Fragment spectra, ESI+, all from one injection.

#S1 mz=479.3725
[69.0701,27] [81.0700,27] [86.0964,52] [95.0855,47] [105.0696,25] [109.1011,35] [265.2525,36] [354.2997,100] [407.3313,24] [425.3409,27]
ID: Losses from the precursor: 3 H2O to 425.3409. Fragments with one fitting formula: 109.1011 C8H13+, 105.0696 C8H9+, 95.0855 C7H11+, 86.0964 C5H12N+, 81.0700 C6H9+, 69.0701 C5H9+. Retention 6.3 min.

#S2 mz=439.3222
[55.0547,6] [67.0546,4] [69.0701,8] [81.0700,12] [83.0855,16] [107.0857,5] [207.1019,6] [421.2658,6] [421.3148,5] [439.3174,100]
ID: Fragments with one fitting formula: 107.0857 C8H11+, 83.0855 C6H11+, 81.0700 C6H9+, 69.0701 C5H9+, 67.0546 C5H7+. Retention 8.0 min.

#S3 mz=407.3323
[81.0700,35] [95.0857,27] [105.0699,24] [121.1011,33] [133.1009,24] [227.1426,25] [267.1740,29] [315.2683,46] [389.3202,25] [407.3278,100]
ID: Fragments with one fitting formula: 133.1009 C10H13+, 121.1011 C9H13+, 105.0699 C8H9+, 95.0857 C7H11+, 81.0700 C6H9+. Retention 7.9 min.

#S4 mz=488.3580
[57.0360,4] [60.0811,5] [C3H10N+] [79.9453,4] [104.1069,100] [C5H14NO+] [132.1018,21] [C6H14NO2+] [179.0644,4] [181.0111,4] [380.9640,5] [488.3583,56] [C26H50NO7+ (precursor)]
ID: [M+H]+ of C26H49NO7; probably CCCCCCC=CCCCCCCCC(=O)OCC(O)COC(OCC[N+](C)(C)C)C(=O)[O-] or a near isomer. Estimated probability 0.76. Retention 6.2 min.
Possible structures for C26H49NO7 [M+H]+ (probability): CCCCCCC=CCCCCCCCC(=O)OCC(O)COC(OCC[N+](C)(C)C)C(=O)[O-], p=0.76 | none of these, p=0.24

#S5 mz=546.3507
[86.0964,23] [C5H12N+] [104.1068,100] [C5H14NO+] [118.0864,6] [C5H12NO2+] [146.9817,10] [C2H5NaO4P+] [184.0734,5] [487.2797,54] [C23H45NaO7P+ loss of C3H9N] [546.3540,6] [C26H54NNaO7P+ (precursor)]
ID: Ion C26H54NNaO7P+, likely [M+Na]+ of C26H54NO7P; structure open. Class: Glycerophospholipids. Estimated probability 0.96. Retention 5.2 min.

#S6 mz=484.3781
[157.1013,13] [C12H13+] [159.1161,13] [C12H15+] [183.1169,11] [C14H15+] [207.1165,18] [C16H15+] [209.1317,14] [C16H17+] [225.1276,17] [C16H17O+] [363.3043,11] [C27H39+] [377.3207,15] [C28H41+] [389.3203,38] [C29H41+ loss of C2H9NO3] [407.3297,100] [C29H43O+ loss of C2H7NO2]
ID: Ion formula probably C31H50NO3+. Estimated probability 0.76. Retention 7.9 min.

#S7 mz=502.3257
[62.0604,8] [C2H8NO+] [86.0964,23] [C5H12N+] [95.0854,3] [104.1069,100] [C5H14NO+] [119.0855,3] [146.9815,11] [C2H5NaO4P+] [361.2737,8] [C23H37O3+] [443.2527,75] [C21H41NaO6P+ loss of C3H9N] [502.3272,18] [C24H50NNaO6P+ (precursor)]
ID: Ion C24H50NNaO6P+, likely [M+Na]+ of C24H50NO6P; structure open. Class: Glycerophospholipids. Estimated probability 0.97. Retention 6.0 min.

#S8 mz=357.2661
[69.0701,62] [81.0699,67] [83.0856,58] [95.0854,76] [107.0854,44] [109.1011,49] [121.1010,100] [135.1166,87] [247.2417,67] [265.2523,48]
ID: Fragments with one fitting formula: 135.1166 C10H15+, 121.1010 C9H13+, 109.1011 C8H13+, 107.0854 C8H11+, 95.0854 C7H11+, 83.0856 C6H11+, 81.0699 C6H9+, 69.0701 C5H9+. Retention 7.9 min.

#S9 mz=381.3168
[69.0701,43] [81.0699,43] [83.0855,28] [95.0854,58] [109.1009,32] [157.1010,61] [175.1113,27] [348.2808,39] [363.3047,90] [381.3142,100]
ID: Fragments with one fitting formula: 157.1010 C12H13+, 109.1009 C8H13+, 95.0854 C7H11+, 83.0855 C6H11+, 81.0699 C6H9+, 69.0701 C5H9+. Retention 7.3 min.

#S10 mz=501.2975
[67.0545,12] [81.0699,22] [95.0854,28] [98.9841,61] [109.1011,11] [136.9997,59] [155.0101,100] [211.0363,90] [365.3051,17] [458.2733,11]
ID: Fragments with one fitting formula: 109.1011 C8H13+, 95.0854 C7H11+, 81.0699 C6H9+, 67.0545 C5H7+. Tentative formulas, best first: C26H46O7P+ (score 0.32, explains 89%). Retention 6.9 min.

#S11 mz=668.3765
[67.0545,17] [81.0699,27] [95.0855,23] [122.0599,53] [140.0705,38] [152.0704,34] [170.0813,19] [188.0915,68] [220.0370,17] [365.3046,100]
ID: Tentative formulas, best first: C31H59NO12P+ (score 0.73, explains 96%); C36H55NNaO9+ (score 0.09, explains 96%). Assuming C31H59NO12P+: fragments: 365.3046 C23H41O3+, 220.0370 C7H11NO5P+, 188.0915 C8H14NO4+, 170.0813 C8H12NO3+, 152.0704 C8H10NO2+, 140.0705 C7H10NO2+, 122.0599 C7H8NO+, 95.0855 C7H11+, 81.0699 C6H9+, 67.0545 C5H7+. Retention 6.4 min.

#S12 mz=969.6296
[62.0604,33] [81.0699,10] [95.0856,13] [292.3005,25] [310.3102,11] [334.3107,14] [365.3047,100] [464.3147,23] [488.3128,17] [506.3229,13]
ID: Fragments with one fitting formula: 95.0856 C7H11+, 81.0699 C6H9+, 62.0604 C2H8NO+. Retention 6.6 min.

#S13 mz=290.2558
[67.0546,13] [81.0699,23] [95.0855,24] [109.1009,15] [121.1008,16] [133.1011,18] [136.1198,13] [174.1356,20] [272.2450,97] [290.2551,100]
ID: Ion formula C20H33O+; adduct and structure open. The selected precursor is its M+1 isotope peak. Retention 8.2 min.

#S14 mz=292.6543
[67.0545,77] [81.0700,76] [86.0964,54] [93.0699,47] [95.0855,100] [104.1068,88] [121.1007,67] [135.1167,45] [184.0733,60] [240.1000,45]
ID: Fragments with one fitting formula: 86.0964 C5H12N+, 81.0700 C6H9+, 67.0545 C5H7+. Retention 6.3 min.

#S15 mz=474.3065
[152.0566,100] [C5H6N5O+] [176.2144,3] [386.7498,3] [440.2080,3] [456.2980,18] [456.7547,3] [474.3063,20] [C25H40N5O4+ (precursor)]
ID: Ion formula probably C25H40N5O4+. This ion alone may not settle the call. Estimated probability 0.51. Retention 5.3 min.

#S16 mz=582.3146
[60.0810,4] [71.8990,3] [80.0824,4] [86.0963,14] [C5H12N+] [104.1068,100] [C5H14NO+] [146.9820,4] [C2H5NaO4P+] [184.0730,39] [399.2502,4] [523.2446,20] [550.1386,4]
ID: Probably PC 20:3, C28H50NO8P, as [M+Na]+. Estimated probability 0.75. Retention 5.4 min.

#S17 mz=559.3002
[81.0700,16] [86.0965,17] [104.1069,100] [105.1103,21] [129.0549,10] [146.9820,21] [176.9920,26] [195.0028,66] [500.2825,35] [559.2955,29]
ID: Fragments with one fitting formula: 129.0549 C6H9O3+, 104.1069 C5H14NO+, 86.0965 C5H12N+, 81.0700 C6H9+. Often a marker: 104.1069 (choline), 86.0965 (leucine or isoleucine immonium); isomers are possible. Retention 6.9 min.

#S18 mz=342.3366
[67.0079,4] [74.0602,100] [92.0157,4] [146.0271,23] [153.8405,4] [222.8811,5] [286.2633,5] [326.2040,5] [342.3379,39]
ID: Fragments with one fitting formula: 74.0602 C3H8NO+. Tentative formulas, best first: C21H44NO2+ (score 0.53, explains 36%). If right, neutral C21H43NO2, [M+H]+. Retention 7.1 min.

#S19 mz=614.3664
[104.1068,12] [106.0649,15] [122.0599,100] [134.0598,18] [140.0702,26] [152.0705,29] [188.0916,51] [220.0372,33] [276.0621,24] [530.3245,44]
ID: Fragments with one fitting formula: 152.0705 C8H10NO2+, 140.0702 C7H10NO2+, 122.0599 C7H8NO+, 106.0649 C7H8N+, 104.1068 C5H14NO+. Tentative formulas, best first: C28H57NO11P+ (score 0.22, explains 94%). Retention 6.5 min.

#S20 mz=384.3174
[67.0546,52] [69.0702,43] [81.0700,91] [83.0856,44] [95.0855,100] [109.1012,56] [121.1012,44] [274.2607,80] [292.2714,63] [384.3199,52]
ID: Ion formula probably C23H43O4+. The selected precursor is its M+1 isotope peak. Estimated probability 0.57. Retention 8.1 min.

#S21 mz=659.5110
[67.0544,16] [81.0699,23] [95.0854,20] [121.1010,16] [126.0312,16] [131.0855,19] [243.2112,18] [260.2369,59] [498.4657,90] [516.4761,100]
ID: Tentative formulas, best first: C36H72N2O6P+ (score 0.73, explains 100%). If right, neutral C36H71N2O6P, [M+H]+. Assuming C36H72N2O6P+: main product ions: 516.4761 C34H62NO2+, 498.4657 C34H60NO+, 260.2369 C18H30N+, 243.2112 C18H27+, 131.0855 C10H11+, 126.0312 C2H9NO3P+, 121.1010 C9H13+, 95.0854 C7H11+, 81.0699 C6H9+, 67.0544 C5H7+. Retention 7.6 min.

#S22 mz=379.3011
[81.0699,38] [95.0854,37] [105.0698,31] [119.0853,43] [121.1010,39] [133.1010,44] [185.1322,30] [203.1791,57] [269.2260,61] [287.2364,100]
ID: Fragments with one fitting formula: 133.1010 C10H13+, 121.1010 C9H13+, 119.0853 C9H11+, 105.0698 C8H9+, 95.0854 C7H11+, 81.0699 C6H9+. Retention 7.4 min.

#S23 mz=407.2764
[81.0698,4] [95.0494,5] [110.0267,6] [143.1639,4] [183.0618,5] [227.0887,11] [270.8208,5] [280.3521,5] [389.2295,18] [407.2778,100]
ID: Fragments with one fitting formula: 95.0494 C6H7O+, 81.0698 C6H9+. Retention 5.4 min.

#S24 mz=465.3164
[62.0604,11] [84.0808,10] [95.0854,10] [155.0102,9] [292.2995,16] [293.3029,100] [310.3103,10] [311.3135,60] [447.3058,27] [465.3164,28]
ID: Losses from the precursor: H2O to 447.3058. Fragments with one fitting formula: 95.0854 C7H11+, 84.0808 C5H10N+, 62.0604 C2H8NO+. Retention 6.5 min.

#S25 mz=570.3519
[86.0964,16] [C5H12N+] [104.1069,100] [C5H14NO+] [146.9816,15] [C2H5NaO4P+] [511.2787,29] [C25H45NaO7P+ loss of C3H9N] [570.3531,5] [C28H54NNaO7P+ (precursor)]
ID: A weak lead: LPC 20:2, C28H54NO7P, [M+Na]+. Estimated probability 0.54. Retention 6.8 min.

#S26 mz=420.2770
[81.0699,11] [C6H9+] [92.0163,24] [C2H6NOS+] [95.0854,13] [C7H11+] [107.0854,8] [C8H11+] [110.0269,100] [C2H8NO2S+] [121.1007,9] [C9H13+] [370.2410,8] [C20H36NO3S+ loss of CH6O2] [388.2497,21] [402.2669,29] [C21H40NO4S+ loss of H2O] [420.2757,14] [C21H42NO5S+ (precursor)]
ID: Ion formula probably C21H42NO5S+. Estimated probability 0.88. Retention 5.4 min.

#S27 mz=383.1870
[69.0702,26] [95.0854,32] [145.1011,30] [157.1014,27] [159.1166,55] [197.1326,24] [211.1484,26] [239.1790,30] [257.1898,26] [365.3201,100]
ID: Fragments with one fitting formula: 159.1166 C12H15+, 157.1014 C12H13+, 145.1011 C11H13+, 95.0854 C7H11+, 69.0702 C5H9+. Retention 7.3 min.

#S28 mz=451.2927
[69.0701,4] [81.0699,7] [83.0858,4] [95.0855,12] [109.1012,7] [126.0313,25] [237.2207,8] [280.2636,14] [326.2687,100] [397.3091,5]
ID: Fragments with one fitting formula: 109.1012 C8H13+, 95.0855 C7H11+, 81.0699 C6H9+. Retention 5.7 min.

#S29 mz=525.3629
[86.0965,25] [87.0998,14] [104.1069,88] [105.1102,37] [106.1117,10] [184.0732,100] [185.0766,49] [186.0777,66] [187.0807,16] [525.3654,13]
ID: Fragments with one fitting formula: 104.1069 C5H14NO+, 86.0965 C5H12N+. Often a marker: 104.1069 (choline); isomers are possible. Retention 6.4 min.

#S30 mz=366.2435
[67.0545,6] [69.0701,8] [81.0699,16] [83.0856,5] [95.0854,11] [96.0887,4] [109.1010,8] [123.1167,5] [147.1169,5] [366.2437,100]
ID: Fragments with one fitting formula: 147.1169 C11H15+, 123.1167 C9H15+, 109.1010 C8H13+, 95.0854 C7H11+, 83.0856 C6H11+, 81.0699 C6H9+, 69.0701 C5H9+, 67.0545 C5H7+. Retention 8.1 min.

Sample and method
Source given for the study: environmental samples
Mass spectrometer: Q Exactive
Run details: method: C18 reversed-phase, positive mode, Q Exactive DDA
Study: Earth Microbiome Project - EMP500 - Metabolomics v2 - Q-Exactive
